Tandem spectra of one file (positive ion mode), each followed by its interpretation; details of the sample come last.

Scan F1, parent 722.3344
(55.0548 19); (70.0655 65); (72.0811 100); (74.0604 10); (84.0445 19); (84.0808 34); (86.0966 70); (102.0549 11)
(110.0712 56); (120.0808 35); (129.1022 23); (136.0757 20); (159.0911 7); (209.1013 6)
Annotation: Small ions: 110.0712 C5H8N3+, 102.0549 C4H8NO2+, 86.0966 C5H12N+, 84.0808 C5H10N+, 84.0445 C4H6NO+, 74.0604 C3H8NO+, 72.0811 C4H10N+, 70.0655 C4H8N+, 55.0548 C4H7+. Candidate ion formulas, none certain: C31H52N3O16+ 0.08. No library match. RT = 4.8 min

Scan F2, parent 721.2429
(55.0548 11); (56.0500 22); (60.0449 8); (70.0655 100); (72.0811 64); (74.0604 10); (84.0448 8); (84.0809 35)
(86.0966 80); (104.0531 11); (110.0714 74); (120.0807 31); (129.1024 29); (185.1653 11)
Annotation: Small ions: 110.0714 C5H8N3+, 86.0966 C5H12N+, 84.0809 C5H10N+, 84.0448 C4H6NO+, 74.0604 C3H8NO+, 72.0811 C4H10N+, 70.0655 C4H8N+, 60.0449 C2H6NO+, 56.0500 C3H6N+. Formula: undetermined. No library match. RT = 4.6 min

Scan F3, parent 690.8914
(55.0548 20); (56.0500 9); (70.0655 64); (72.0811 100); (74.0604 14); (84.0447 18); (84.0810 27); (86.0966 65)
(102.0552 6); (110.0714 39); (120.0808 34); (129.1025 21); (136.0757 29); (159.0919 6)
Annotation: Small ions: 159.0919 C10H11N2+, 110.0714 C5H8N3+, 102.0552 C4H8NO2+, 86.0966 C5H12N+, 84.0810 C5H10N+, 84.0447 C4H6NO+, 74.0604 C3H8NO+, 72.0811 C4H10N+, 70.0655 C4H8N+, 56.0500 C3H6N+, 55.0548 C4H7+. Formula: undetermined. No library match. RT = 4.5 min

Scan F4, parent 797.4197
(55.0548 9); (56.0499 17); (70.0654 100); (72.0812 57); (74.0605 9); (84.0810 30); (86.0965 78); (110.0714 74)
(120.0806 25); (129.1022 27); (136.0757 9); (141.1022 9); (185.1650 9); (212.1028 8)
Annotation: Small ions: 141.1022 C7H13N2O+, 110.0714 C5H8N3+, 86.0965 C5H12N+, 84.0810 C5H10N+, 74.0605 C3H8NO+, 72.0812 C4H10N+, 70.0654 C4H8N+, 56.0499 C3H6N+, 55.0548 C4H7+. Formula: undetermined. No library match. RT = 4.7 min

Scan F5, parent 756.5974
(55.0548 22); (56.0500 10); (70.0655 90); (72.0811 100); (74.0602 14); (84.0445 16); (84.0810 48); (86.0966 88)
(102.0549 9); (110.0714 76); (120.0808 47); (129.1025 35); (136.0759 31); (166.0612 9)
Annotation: Small ions: 110.0714 C5H8N3+, 102.0549 C4H8NO2+, 86.0966 C5H12N+, 84.0810 C5H10N+, 84.0445 C4H6NO+, 74.0602 C3H8NO+, 72.0811 C4H10N+, 70.0655 C4H8N+, 56.0500 C3H6N+, 55.0548 C4H7+. Formula: undetermined. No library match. RT = 4.5 min

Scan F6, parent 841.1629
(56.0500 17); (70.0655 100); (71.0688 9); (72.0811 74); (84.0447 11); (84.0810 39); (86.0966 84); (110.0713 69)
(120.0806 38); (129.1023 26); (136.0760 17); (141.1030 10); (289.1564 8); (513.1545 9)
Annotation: Small ions: 110.0713 C5H8N3+, 86.0966 C5H12N+, 84.0810 C5H10N+, 84.0447 C4H6NO+, 72.0811 C4H10N+, 70.0655 C4H8N+, 56.0500 C3H6N+. Formula: undetermined. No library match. RT = 4.7 min

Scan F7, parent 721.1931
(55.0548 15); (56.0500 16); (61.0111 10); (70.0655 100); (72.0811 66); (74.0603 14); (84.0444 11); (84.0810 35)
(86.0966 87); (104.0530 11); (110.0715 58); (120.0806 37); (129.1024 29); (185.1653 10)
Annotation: Small ions: 110.0715 C5H8N3+, 86.0966 C5H12N+, 84.0810 C5H10N+, 84.0444 C4H6NO+, 74.0603 C3H8NO+, 72.0811 C4H10N+, 70.0655 C4H8N+, 56.0500 C3H6N+, 55.0548 C4H7+. Formula: undetermined. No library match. RT = 10.3 min

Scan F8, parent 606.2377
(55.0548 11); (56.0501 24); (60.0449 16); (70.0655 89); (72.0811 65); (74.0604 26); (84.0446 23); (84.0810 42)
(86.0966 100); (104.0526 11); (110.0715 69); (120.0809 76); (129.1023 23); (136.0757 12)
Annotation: Small ions: 110.0715 C5H8N3+, 86.0966 C5H12N+, 84.0810 C5H10N+, 84.0446 C4H6NO+, 74.0604 C3H8NO+, 72.0811 C4H10N+, 70.0655 C4H8N+, 60.0449 C2H6NO+, 56.0501 C3H6N+, 55.0548 C4H7+. Formula: undetermined. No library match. RT = 4.4 min

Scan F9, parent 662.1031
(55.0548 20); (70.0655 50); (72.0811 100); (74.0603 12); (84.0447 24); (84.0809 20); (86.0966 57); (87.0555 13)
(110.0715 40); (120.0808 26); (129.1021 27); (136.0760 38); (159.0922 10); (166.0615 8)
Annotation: Small ions: 159.0922 C10H11N2+, 110.0715 C5H8N3+, 87.0555 C3H7N2O+, 86.0966 C5H12N+, 84.0809 C5H10N+, 84.0447 C4H6NO+, 74.0603 C3H8NO+, 72.0811 C4H10N+, 70.0655 C4H8N+. Formula: undetermined. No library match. RT = 4.6 min

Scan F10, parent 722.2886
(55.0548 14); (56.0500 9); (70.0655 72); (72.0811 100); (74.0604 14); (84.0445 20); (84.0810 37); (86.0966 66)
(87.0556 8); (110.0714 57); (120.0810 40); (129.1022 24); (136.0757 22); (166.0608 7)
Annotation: Small ions: 166.0608 C7H8N3O2+, 110.0714 C5H8N3+, 87.0556 C3H7N2O+, 86.0966 C5H12N+, 84.0810 C5H10N+, 84.0445 C4H6NO+, 74.0604 C3H8NO+, 72.0811 C4H10N+, 70.0655 C4H8N+, 56.0500 C3H6N+, 55.0548 C4H7+. Formula: undetermined. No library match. RT = 4.6 min

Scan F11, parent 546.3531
(63.0768 5); (64.0012 4); (86.0965 21) (C5H12N+); (104.1070 100) (C5H14NO+); (146.9822 16) (C2H5NaO4P+); (167.8833 6); (487.2815 47) (C23H45NaO7P+)
Annotation: A weak lead: LPC 18:0, C26H54NO7P, [M+Na]+. RT = 5.7 min

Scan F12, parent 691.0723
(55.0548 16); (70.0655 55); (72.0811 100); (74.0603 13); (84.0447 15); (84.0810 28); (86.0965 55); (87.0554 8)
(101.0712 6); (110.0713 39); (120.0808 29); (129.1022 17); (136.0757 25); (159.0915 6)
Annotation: Small ions: 159.0915 C10H11N2+, 110.0713 C5H8N3+, 101.0712 C4H9N2O+, 87.0554 C3H7N2O+, 86.0965 C5H12N+, 84.0810 C5H10N+, 84.0447 C4H6NO+, 74.0603 C3H8NO+, 72.0811 C4H10N+, 70.0655 C4H8N+. Formula: undetermined. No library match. RT = 4.5 min

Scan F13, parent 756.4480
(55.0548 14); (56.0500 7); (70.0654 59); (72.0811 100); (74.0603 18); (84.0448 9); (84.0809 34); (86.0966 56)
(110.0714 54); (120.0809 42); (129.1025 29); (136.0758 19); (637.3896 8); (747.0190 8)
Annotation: Small ions: 110.0714 C5H8N3+, 86.0966 C5H12N+, 84.0809 C5H10N+, 84.0448 C4H6NO+, 74.0603 C3H8NO+, 72.0811 C4H10N+, 70.0654 C4H8N+, 56.0500 C3H6N+, 55.0548 C4H7+. Formula: undetermined. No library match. RT = 4.8 min

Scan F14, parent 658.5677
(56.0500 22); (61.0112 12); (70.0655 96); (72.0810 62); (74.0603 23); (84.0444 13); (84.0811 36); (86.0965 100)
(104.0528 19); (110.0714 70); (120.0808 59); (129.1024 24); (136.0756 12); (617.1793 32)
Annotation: Small ions: 110.0714 C5H8N3+, 86.0965 C5H12N+, 84.0811 C5H10N+, 84.0444 C4H6NO+, 74.0603 C3H8NO+, 72.0810 C4H10N+, 70.0655 C4H8N+, 56.0500 C3H6N+. Formula: undetermined. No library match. RT = 4.7 min

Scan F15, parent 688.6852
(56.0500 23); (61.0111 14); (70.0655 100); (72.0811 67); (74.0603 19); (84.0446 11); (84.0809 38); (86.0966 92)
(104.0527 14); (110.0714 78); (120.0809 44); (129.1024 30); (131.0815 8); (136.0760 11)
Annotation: Small ions: 131.0815 C5H11N2O2+, 110.0714 C5H8N3+, 86.0966 C5H12N+, 84.0809 C5H10N+, 84.0446 C4H6NO+, 74.0603 C3H8NO+, 72.0811 C4H10N+, 70.0655 C4H8N+, 56.0500 C3H6N+. Formula: undetermined. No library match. RT = 4.4 min

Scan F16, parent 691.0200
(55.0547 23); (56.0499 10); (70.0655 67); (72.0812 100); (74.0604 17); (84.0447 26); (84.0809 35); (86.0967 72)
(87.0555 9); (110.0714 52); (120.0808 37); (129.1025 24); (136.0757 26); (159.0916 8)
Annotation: Small ions: 159.0916 C10H11N2+, 110.0714 C5H8N3+, 87.0555 C3H7N2O+, 86.0967 C5H12N+, 84.0809 C5H10N+, 84.0447 C4H6NO+, 74.0604 C3H8NO+, 72.0812 C4H10N+, 70.0655 C4H8N+, 56.0499 C3H6N+, 55.0547 C4H7+. Formula: undetermined. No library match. RT = 4.6 min

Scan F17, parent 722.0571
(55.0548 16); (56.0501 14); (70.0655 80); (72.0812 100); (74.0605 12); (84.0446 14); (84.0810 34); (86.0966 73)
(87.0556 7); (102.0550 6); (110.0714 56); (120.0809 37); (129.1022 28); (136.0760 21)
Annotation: Small ions: 110.0714 C5H8N3+, 102.0550 C4H8NO2+, 87.0556 C3H7N2O+, 86.0966 C5H12N+, 84.0810 C5H10N+, 84.0446 C4H6NO+, 74.0605 C3H8NO+, 72.0812 C4H10N+, 70.0655 C4H8N+, 56.0501 C3H6N+, 55.0548 C4H7+. Formula: undetermined. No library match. RT = 4.5 min

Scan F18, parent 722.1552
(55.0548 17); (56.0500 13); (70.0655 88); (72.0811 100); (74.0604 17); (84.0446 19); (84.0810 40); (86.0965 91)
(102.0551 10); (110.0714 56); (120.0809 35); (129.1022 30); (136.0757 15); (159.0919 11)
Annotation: Small ions: 159.0919 C10H11N2+, 110.0714 C5H8N3+, 102.0551 C4H8NO2+, 86.0965 C5H12N+, 84.0810 C5H10N+, 84.0446 C4H6NO+, 74.0604 C3H8NO+, 72.0811 C4H10N+, 70.0655 C4H8N+, 56.0500 C3H6N+, 55.0548 C4H7+. Formula: undetermined. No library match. RT = 4.8 min

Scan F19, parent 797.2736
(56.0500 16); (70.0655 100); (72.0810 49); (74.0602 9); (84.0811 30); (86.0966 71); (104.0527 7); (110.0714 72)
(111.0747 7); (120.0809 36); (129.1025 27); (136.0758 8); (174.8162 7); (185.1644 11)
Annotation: Small ions: 110.0714 C5H8N3+, 86.0966 C5H12N+, 84.0811 C5H10N+, 74.0602 C3H8NO+, 72.0810 C4H10N+, 70.0655 C4H8N+, 56.0500 C3H6N+. Formula: undetermined. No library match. RT = 4.7 min

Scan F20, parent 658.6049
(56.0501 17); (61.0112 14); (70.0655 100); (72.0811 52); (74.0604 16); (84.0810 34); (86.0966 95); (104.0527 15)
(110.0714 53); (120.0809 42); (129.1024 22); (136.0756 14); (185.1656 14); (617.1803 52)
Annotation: Small ions: 110.0714 C5H8N3+, 86.0966 C5H12N+, 84.0810 C5H10N+, 74.0604 C3H8NO+, 72.0811 C4H10N+, 70.0655 C4H8N+, 56.0501 C3H6N+. Formula: undetermined. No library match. RT = 4.6 min

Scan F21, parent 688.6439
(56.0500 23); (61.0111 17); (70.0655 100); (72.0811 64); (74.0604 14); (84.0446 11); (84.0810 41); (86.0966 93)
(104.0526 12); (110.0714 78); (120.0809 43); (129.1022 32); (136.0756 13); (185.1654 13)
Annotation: Small ions: 110.0714 C5H8N3+, 86.0966 C5H12N+, 84.0810 C5H10N+, 84.0446 C4H6NO+, 74.0604 C3H8NO+, 72.0811 C4H10N+, 70.0655 C4H8N+, 56.0500 C3H6N+. Formula: undetermined. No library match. RT = 4.5 min

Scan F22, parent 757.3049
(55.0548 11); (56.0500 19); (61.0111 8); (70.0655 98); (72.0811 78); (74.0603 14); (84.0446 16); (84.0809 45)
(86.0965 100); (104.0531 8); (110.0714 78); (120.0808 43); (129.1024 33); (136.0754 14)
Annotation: Small ions: 110.0714 C5H8N3+, 86.0965 C5H12N+, 84.0809 C5H10N+, 84.0446 C4H6NO+, 74.0603 C3H8NO+, 72.0811 C4H10N+, 70.0655 C4H8N+, 56.0500 C3H6N+, 55.0548 C4H7+. Formula: undetermined. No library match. RT = 4.7 min

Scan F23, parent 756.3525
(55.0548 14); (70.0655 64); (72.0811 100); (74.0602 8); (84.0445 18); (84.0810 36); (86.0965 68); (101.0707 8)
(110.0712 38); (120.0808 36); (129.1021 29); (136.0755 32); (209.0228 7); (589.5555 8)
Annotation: Small ions: 110.0712 C5H8N3+, 101.0707 C4H9N2O+, 86.0965 C5H12N+, 84.0810 C5H10N+, 84.0445 C4H6NO+, 74.0602 C3H8NO+, 72.0811 C4H10N+, 70.0655 C4H8N+, 55.0548 C4H7+. Formula: undetermined. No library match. RT = 4.8 min

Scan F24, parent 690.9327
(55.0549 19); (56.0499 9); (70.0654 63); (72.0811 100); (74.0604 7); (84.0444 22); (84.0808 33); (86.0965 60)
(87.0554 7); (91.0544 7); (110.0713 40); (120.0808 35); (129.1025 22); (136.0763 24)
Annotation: Small ions: 110.0713 C5H8N3+, 91.0544 C7H7+, 87.0554 C3H7N2O+, 86.0965 C5H12N+, 84.0808 C5H10N+, 84.0444 C4H6NO+, 74.0604 C3H8NO+, 72.0811 C4H10N+, 70.0654 C4H8N+, 56.0499 C3H6N+. Formula: undetermined. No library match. RT = 4.7 min

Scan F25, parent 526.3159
(57.0705 12) (C4H9+); (71.0859 20) (C5H11+); (86.0965 16) (C5H12N+); (88.0394 65) (C3H6NO2+); (104.1069 53) (C5H14NO+); (105.1104 11); (106.0499 38) (C3H8NO3+); (124.9998 10) (C2H6O4P+)
(155.0108 24) (C3H8O5P+); (184.0735 52) (C5H15NO4P+); (185.0766 16); (341.3047 100) (C21H41O3+); (354.2997 12) (C21H40NO3+); (421.2724 16) (C21H42O6P+)
Annotation: A weak lead: LPS 18:0, C24H48NO9P, [M+H]+. RT = 5.8 min

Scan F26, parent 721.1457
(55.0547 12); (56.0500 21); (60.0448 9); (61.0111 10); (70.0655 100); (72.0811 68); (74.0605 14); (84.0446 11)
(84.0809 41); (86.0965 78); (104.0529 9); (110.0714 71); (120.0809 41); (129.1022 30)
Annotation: Small ions: 110.0714 C5H8N3+, 86.0965 C5H12N+, 84.0809 C5H10N+, 84.0446 C4H6NO+, 74.0605 C3H8NO+, 72.0811 C4H10N+, 70.0655 C4H8N+, 60.0448 C2H6NO+, 56.0500 C3H6N+, 55.0547 C4H7+. Formula: undetermined. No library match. RT = 4.7 min

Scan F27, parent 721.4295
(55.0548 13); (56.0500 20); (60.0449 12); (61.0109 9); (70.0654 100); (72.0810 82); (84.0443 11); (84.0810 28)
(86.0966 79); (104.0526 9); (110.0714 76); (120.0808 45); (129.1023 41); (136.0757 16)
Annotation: Small ions: 110.0714 C5H8N3+, 86.0966 C5H12N+, 84.0810 C5H10N+, 84.0443 C4H6NO+, 72.0810 C4H10N+, 70.0654 C4H8N+, 60.0449 C2H6NO+, 56.0500 C3H6N+, 55.0548 C4H7+. Formula: undetermined. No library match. RT = 4.8 min

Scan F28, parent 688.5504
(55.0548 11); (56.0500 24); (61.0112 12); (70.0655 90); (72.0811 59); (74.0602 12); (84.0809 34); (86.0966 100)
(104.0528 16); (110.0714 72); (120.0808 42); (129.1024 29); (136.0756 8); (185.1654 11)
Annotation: Small ions: 110.0714 C5H8N3+, 86.0966 C5H12N+, 84.0809 C5H10N+, 74.0602 C3H8NO+, 72.0811 C4H10N+, 70.0655 C4H8N+, 56.0500 C3H6N+, 55.0548 C4H7+. Formula: undetermined. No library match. RT = 4.6 min

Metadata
Sample origin: Homo sapiens
Instrument: Q Exactive
Sample metadata: treatment: Rox diet; clinical group: rheumatoid arthritis; material: feces
Project: Pilot Data - Human Rheumatoid arthritis
Keywords: blood serum, blood plasma, fecal, human, metabolomics
Repository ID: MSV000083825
